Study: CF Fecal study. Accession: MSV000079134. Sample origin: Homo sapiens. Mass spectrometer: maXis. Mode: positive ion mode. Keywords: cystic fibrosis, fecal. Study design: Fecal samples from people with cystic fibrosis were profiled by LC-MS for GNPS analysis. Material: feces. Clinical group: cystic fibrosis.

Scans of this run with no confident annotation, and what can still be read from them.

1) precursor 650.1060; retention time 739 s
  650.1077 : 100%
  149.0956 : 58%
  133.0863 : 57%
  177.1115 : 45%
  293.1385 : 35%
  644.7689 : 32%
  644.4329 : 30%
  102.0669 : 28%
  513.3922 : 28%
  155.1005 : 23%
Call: No annotation.

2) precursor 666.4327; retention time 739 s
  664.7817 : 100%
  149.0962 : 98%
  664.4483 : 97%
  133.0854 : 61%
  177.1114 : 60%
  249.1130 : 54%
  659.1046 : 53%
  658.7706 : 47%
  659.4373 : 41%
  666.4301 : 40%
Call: By mass alone: 149.0962 C10H13O+.

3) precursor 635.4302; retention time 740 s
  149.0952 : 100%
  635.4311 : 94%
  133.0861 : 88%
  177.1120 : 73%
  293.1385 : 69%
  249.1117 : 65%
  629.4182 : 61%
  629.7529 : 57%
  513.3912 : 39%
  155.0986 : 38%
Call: Formula candidates: C40H59O6+ (57% of fragment height).

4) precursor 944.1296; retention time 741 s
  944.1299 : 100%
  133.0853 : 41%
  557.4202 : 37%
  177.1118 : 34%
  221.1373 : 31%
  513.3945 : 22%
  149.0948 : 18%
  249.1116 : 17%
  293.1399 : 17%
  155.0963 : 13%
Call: Unknown.

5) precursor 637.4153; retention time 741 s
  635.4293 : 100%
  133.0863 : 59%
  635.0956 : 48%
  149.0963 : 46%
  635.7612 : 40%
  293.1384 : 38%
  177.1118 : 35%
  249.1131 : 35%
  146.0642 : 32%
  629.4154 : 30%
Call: By mass alone: 149.0963 C10H13O+.

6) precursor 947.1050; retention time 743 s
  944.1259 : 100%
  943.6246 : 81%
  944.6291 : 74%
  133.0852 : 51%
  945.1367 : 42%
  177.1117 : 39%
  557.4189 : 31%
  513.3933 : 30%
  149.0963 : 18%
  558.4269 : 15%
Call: By mass alone: 149.0963 C10H13O+.

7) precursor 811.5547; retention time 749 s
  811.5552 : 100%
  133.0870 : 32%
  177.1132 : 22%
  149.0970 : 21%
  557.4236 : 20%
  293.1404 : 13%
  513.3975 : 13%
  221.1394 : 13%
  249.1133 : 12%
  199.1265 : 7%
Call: No annotation.

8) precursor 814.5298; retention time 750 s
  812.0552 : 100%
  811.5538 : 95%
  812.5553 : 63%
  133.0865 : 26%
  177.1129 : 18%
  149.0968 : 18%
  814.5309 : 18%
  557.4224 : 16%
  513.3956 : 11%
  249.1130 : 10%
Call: By mass alone: 149.0968 C10H13O+.
